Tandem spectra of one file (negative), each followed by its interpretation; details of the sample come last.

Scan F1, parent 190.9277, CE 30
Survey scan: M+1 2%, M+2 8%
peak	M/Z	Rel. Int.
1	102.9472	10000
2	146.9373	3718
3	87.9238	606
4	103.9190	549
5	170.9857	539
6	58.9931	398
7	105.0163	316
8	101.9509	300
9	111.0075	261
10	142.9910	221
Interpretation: Likely inorganic or metal-containing ion. RT 10.7 min.

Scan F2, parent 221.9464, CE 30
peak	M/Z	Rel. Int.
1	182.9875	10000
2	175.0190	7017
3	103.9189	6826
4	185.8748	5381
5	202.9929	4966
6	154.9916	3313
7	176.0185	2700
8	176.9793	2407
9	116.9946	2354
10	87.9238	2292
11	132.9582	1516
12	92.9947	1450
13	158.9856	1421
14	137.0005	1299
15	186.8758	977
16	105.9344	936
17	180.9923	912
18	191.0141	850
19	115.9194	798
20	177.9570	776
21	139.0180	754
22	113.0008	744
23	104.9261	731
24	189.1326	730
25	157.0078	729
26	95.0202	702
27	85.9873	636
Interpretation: Likely inorganic or metal-containing ion. RT 10.7 min.

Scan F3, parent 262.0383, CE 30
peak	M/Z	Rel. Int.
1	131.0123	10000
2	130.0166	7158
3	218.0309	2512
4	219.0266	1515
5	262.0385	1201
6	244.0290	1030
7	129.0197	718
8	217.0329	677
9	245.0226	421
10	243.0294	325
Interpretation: Likely metal adduct ion. RT 10.7 min.

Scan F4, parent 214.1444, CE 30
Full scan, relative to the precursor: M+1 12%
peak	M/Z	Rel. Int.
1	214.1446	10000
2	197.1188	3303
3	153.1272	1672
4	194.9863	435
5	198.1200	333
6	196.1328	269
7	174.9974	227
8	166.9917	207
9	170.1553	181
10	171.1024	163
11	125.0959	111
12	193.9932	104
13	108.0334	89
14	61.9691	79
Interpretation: Best ion formula, uncertain: C11H20NO3-. RT 10.8 min.

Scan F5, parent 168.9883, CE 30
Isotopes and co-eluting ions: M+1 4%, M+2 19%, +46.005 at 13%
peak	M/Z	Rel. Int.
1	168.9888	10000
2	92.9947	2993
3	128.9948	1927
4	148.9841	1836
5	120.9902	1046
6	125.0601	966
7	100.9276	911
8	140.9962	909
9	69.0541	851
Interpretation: Likely inorganic or metal-containing ion. A better scan would help confirm this. RT 10.8 min.

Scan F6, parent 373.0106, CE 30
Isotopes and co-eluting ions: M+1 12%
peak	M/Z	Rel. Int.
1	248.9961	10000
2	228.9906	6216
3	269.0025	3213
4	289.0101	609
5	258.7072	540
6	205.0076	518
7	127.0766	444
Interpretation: Formula candidates: C11H9N4O9S- (86% of fragment height). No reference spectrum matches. RT 10.8 min.

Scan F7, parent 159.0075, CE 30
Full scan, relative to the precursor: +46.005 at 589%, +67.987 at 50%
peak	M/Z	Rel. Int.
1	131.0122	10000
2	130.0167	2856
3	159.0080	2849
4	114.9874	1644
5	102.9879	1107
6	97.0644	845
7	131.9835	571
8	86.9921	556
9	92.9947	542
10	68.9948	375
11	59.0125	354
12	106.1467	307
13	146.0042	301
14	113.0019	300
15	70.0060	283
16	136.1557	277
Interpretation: Ion C9H3O3-, likely [M-H]- of C9H4O3; structure open. RT 10.9 min.

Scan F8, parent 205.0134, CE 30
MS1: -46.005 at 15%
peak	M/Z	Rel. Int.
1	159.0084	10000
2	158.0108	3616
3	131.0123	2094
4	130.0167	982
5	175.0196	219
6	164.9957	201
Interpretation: Best ion formula, uncertain: C10H5O5-. Another ion of the same compound would help confirm this. RT 10.9 min.

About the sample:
Species: Homo sapiens
Acquired on: Agilent 6545 QTOF
Study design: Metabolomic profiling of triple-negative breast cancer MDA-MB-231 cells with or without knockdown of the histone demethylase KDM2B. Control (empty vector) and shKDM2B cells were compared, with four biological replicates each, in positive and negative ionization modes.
Sample metadata: strain: MDA-MB-231; extract: 80% methanol; genotype: KDM2B knockdown (shKDM2B); material: breast cancer cells; chromatography: Reversed phase; Agilent InfityLab Poroshell 120 SB-C18 (100 x 2.1mm, 2.7um)
Title: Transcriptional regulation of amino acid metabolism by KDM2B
